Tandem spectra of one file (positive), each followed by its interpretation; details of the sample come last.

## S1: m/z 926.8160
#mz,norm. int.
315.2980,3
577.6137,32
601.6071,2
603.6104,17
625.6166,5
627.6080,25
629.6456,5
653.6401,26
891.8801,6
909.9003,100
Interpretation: Composition C59H108NO6+; not identified further. This scan alone may not settle the call. Much of the strong signal is not assigned to this ion. Observed at 28.0 min.

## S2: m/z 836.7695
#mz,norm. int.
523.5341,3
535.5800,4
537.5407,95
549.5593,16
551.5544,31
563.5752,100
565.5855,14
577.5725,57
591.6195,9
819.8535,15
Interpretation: Tentative composition C52H102NO6+. This scan alone may not settle the call. Observed at 28.1 min.

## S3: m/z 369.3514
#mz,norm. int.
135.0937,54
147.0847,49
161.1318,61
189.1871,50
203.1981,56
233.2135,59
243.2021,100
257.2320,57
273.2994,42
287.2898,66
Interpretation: Tentative composition C27H45+. This scan alone may not settle the call. Much of the strong signal is not assigned to this ion. Observed at 28.1 min.

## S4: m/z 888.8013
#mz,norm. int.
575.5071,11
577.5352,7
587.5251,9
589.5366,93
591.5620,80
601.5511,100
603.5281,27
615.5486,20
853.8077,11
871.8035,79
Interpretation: Composition C56H106NO6+; not identified further. This scan alone may not settle the call. Observed at 28.1 min.

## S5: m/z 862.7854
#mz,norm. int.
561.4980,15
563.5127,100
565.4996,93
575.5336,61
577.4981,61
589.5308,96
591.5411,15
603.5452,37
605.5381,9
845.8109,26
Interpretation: Composition C54H104NO6+; not identified further. Observed at 28.1 min.

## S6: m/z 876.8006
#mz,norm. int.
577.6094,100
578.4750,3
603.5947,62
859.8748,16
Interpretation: Composition C55H106NO6+; not identified further. This scan alone may not settle the call. Observed at 28.1 min.

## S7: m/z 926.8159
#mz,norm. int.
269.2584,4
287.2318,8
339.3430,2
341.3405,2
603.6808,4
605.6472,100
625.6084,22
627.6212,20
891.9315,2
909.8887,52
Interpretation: Tentative composition C59H108NO6+. Estimated probability 0.90. Observed at 28.2 min.
Assigned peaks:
- 603.6808: C43H87+

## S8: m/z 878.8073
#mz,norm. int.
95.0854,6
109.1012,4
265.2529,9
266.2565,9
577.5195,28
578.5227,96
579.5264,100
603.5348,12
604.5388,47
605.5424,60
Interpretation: Composition C55H106NO6+; not identified further. What was isolated is the M+2 isotope of that ion. Observed at 28.2 min.

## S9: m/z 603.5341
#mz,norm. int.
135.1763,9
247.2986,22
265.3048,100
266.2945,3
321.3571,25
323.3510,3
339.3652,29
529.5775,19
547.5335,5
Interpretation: Composition C39H71O4+; not identified further. This scan alone may not settle the call. Observed at 28.2 min.

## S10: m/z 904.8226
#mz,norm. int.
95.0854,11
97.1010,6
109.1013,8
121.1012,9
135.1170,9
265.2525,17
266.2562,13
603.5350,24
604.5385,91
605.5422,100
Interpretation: Composition C57H108NO6+; not identified further. What was isolated is the M+2 isotope of that ion. Observed at 28.2 min.

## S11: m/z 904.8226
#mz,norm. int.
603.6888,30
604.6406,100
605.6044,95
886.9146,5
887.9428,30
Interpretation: Tentative composition C57H108NO6+. What was isolated is the M+2 isotope of that ion. Observed at 28.2 min.

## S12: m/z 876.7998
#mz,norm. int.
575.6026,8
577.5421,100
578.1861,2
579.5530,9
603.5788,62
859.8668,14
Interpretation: Composition C55H106NO6+; not identified further. Class: Glycerolipids. This scan alone may not settle the call. Estimated probability 0.98. Observed at 28.3 min.

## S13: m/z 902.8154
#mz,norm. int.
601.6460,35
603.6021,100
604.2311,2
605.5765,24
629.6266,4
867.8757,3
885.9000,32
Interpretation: Tentative composition C57H108NO6+. This scan alone may not settle the call. Observed at 28.3 min.

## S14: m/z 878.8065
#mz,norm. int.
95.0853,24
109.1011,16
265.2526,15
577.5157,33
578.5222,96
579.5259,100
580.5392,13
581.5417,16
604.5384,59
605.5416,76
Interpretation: Tentative composition C55H106NO6+. What was isolated is the M+2 isotope of that ion. Observed at 28.3 min.

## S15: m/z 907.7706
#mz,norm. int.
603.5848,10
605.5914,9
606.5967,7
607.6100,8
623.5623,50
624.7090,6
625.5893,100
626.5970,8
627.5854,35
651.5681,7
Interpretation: Likely formula C57H104O6 ([M+Na]+, ion C57H104NaO6+). Class: Glycerolipids. This scan alone may not settle the call. Estimated probability 0.91. Observed at 28.3 min.
Assigned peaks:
- 623.5623: C39H75O5+

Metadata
Mass spectrometer: LTQ Velos ETD
This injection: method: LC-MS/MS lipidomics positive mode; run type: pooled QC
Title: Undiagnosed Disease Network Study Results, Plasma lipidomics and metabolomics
